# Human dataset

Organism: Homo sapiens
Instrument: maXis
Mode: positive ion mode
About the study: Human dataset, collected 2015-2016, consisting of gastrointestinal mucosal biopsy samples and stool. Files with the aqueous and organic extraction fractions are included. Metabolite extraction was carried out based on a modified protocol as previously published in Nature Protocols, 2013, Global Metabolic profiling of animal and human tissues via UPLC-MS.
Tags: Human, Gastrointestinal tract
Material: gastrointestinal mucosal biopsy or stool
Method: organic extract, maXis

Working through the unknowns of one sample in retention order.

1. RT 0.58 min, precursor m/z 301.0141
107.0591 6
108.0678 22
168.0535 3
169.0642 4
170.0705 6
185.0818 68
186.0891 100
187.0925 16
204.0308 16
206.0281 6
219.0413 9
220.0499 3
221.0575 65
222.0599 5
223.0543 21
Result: Losses from the precursor: SO3 to 221.0575. Ranked ion formulas (unconfirmed): C10H10ClN4O3S+, score 0.13.

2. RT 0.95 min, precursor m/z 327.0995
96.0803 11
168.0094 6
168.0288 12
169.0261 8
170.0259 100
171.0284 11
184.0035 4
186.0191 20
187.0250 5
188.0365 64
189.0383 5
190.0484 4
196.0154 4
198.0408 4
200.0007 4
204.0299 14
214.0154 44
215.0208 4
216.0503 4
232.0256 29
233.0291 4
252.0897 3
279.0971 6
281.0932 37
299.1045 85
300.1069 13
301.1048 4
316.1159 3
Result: Losses from the precursor: CO to 299.1045, CH2O2 to 281.0932. Small ions: 96.0803 C6H10N+.

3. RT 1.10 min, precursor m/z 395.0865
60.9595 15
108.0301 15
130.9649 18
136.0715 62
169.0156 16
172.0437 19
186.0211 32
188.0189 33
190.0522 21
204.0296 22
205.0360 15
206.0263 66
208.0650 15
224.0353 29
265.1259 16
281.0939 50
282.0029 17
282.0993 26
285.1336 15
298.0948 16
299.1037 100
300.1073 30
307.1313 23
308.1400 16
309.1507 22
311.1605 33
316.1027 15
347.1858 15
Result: Ranked ion formulas (unconfirmed): C15H20N2NaO7S+, score 0.08.

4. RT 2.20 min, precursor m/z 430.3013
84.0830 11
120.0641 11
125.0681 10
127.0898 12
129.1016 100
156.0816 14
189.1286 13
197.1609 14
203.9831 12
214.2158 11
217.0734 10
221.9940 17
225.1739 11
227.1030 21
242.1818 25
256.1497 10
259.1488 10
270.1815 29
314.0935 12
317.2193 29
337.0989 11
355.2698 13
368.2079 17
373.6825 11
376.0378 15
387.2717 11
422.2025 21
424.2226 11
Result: Losses from the precursor: C2H5NO2 to 355.2698. Small ions: 120.0641 C4H10NO3+.

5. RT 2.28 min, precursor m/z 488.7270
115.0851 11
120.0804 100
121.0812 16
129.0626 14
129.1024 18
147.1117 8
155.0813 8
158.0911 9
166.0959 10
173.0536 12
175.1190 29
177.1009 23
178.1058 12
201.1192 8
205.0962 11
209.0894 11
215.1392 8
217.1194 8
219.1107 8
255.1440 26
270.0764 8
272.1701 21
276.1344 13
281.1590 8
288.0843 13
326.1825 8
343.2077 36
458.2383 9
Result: Small ions: 147.1117 C6H15N2O2+, 120.0804 C8H10N+, 115.0851 C5H11N2O+.

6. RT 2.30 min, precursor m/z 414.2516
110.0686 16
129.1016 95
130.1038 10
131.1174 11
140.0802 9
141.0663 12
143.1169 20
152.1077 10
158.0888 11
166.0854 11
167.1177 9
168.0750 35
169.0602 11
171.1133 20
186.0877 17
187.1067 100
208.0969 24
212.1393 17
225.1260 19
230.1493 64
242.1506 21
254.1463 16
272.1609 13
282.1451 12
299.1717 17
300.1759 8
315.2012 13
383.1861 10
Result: Small ions: 152.1077 C9H14NO+.

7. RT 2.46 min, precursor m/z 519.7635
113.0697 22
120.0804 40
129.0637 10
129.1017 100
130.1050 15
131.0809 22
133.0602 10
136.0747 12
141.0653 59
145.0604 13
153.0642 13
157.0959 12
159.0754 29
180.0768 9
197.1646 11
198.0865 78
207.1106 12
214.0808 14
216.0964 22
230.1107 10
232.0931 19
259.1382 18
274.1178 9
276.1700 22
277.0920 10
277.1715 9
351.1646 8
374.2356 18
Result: Small ions: 120.0804 C8H10N+.

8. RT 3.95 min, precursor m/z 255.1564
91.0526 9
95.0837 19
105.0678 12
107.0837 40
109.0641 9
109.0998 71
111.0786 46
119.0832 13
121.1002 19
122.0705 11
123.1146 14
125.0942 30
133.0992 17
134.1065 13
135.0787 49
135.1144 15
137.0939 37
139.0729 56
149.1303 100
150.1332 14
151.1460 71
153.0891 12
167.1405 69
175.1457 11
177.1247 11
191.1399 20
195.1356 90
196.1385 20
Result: Tentative composition C14H23O4+. A better scan would help confirm this. Much of the strong signal is not assigned to this ion.

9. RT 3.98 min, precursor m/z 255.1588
95.0856 18 C7H11+ (C7H12O4 lost)
107.0846 50 C8H11+ (C6H12O4 lost)
109.1007 79 C8H13+ (C6H10O4 lost)
111.0816 34
119.0845 20 C9H11+ (C5H12O4 lost)
121.0660 19
121.1011 19 C9H13+ (C5H10O4 lost)
123.1161 22 C9H15+ (C5H8O4 lost)
124.1200 12
125.0941 29
133.1011 17 C10H13+ (C4H10O4 lost)
135.0803 21 C9H11O+ (C5H12O3 lost)
136.0814 11
137.0966 46 C9H13O+ (C5H10O3 lost)
138.0992 16
139.0739 48 C8H11O2+ (C6H12O2 lost)
149.1313 74 C11H17+ (C3H6O4 lost)
150.1351 13
151.1104 12 C10H15O+ (C4H8O3 lost)
151.1478 74 C11H19+ (C3H4O4 lost)
152.1490 17
153.0903 22 C9H13O2+ (C5H10O2 lost)
167.1421 29 C11H19O+ (C3H4O3 lost)
168.1446 13
173.1331 13 C13H17+ (CH6O4 lost)
191.1423 13 C13H19O+ (CH2O2 + H2O lost)
195.1365 100 C12H19O2+ (C2H4O2 lost)
196.1407 12
Result: Likely formula C14H22O4 ([M+H]+, ion C14H23O4+). Estimated probability 0.87.

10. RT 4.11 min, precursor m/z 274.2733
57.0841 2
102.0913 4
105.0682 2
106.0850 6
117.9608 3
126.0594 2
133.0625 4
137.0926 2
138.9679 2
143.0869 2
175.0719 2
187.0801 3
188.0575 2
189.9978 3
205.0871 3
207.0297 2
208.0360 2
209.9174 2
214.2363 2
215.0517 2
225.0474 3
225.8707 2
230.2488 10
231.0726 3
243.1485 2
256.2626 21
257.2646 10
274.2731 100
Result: Tentative composition C16H36NO2+.

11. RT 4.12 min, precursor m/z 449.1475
119.0863 8 C9H11+
133.0639 60 C9H9O+
134.0665 12
135.0752 8
151.0138 9 C4H8O4P+
161.1315 20 C12H17+
163.0179 12
163.1120 14 C11H15O+
172.0951 9
175.0144 8 C6H8O4P+
175.1477 13 C13H19+
177.1239 14
189.1641 9 C14H21+
201.1636 17 C15H21+
213.1599 9
215.1750 16
227.1759 9
229.1568 9 C16H21O+
254.2028 13
260.9907 9 C5H11O8P2+ (C14H20 lost)
321.2573 28
322.2545 7
337.0216 100 C11H15O8P2+ (C8H16 lost)
339.2645 45
393.0855 54 C15H23O8P2+ (C4H8 lost)
394.0901 7
414.3011 47
415.2978 22
Result: Tentative composition C19H31O8P2+. A better scan would help confirm this. Estimated probability 0.71.
Ranked candidates for C19H30O8P2 [M+H]+: CC(C)(C)c1ccc(OP2(=O)OCC3(COP(=O)(O)OC3)CO2)c(C(C)(C)C)c1: 32% | none of these: 68%

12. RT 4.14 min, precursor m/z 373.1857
107.0879 19
175.0482 20 C9H7N2O2+ (C10H18N2O2 lost)
188.1065 32 C12H14NO+ (C7H11N3O3 lost)
189.0264 16
194.9397 23
203.1157 40 C12H15N2O+ (C7H10N2O3 lost)
204.9406 18
212.9494 21
213.0661 53 C12H9N2O2+ (C7H16N2O2 lost)
214.0820 30 C8H12N3O4+ (C11H13N lost)
233.0458 22
244.0354 20 C11H6N3O4+ (C8H19N lost)
244.1665 23
244.9464 18
256.1057 20 C14H14N3O2+ (C5H11NO2 lost)
257.0911 38 C14H13N2O3+ (C5H12N2O lost)
259.1790 23 C16H23N2O+ (C3H2N2O3 lost)
261.0605 22 C11H9N4O4+ (C8H16 lost)
261.1388 16 C18H17N2+ (CH8N2O4 lost)
269.1294 32 C16H17N2O2+ (C3H8N2O2 lost)
274.1169 100 C14H16N3O3+ (C5H9NO lost)
285.1549 21 C12H21N4O4+ (C7H4 lost)
289.1212 20
299.1161 19
317.1231 69 C15H17N4O4+ (C4H8 lost)
325.0020 16
330.1782 35 C18H24N3O3+ (HNCO lost)
373.1842 32 precursor
Result: Likely formula C19H24N4O4 ([M+H]+, ion C19H25N4O4+). A better scan would help confirm this. Estimated probability 0.81.

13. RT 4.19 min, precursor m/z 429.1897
55.9454 8
103.0566 9
105.0682 25 C8H9+
107.0835 23
111.0418 18
113.0581 14 C6H9O2+
119.0837 57
121.1032 8
129.0564 14
131.0580 8
133.0638 100 C9H9O+
134.0642 10
135.0771 11
140.9998 10
147.0630 10
149.0579 25 C9H9O2+
156.1104 7
164.1106 7
168.0426 7
181.0851 9 C10H13O3+
183.1263 8
207.0273 8 C10H7O5+
215.0633 8
279.1620 8
291.9488 9
363.2360 8
366.0410 7
408.1972 7
Result: Tentative composition C24H29O7+. Estimated probability 0.80.

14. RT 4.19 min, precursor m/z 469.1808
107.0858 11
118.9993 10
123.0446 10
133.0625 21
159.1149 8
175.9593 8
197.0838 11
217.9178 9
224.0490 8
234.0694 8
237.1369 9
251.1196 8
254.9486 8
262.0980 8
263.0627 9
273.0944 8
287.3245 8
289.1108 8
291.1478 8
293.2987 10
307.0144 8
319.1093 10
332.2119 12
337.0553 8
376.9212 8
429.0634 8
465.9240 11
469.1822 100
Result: Tentative composition C24H30NaO8+. A better scan would help confirm this.

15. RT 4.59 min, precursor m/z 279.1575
58.9814 4
91.0534 9 C7H7+ (C9H16O4 lost)
92.0595 3
100.9458 4
103.0525 8 C8H7+ (C8H16O4 lost)
104.0604 6
107.0837 11
108.0867 6
108.9264 3
117.0685 5 C9H9+ (C7H14O4 lost)
118.0773 3
119.0852 100 C9H11+ (C7H12O4 lost)
119.1067 7 C6H15O2+ (C10H8O2 lost)
120.0884 9
133.0658 11 C9H9O+ (C7H14O3 lost)
135.0797 8 C9H11O+ (C7H12O3 lost)
149.0251 7
165.0387 3
171.0500 3
174.1000 3
195.9159 4
199.8598 3
213.9220 4
226.8964 3
243.8772 3
244.2095 3
249.1640 3
275.8539 4
Result: Tentative composition C16H23O4+. Estimated probability 0.79.
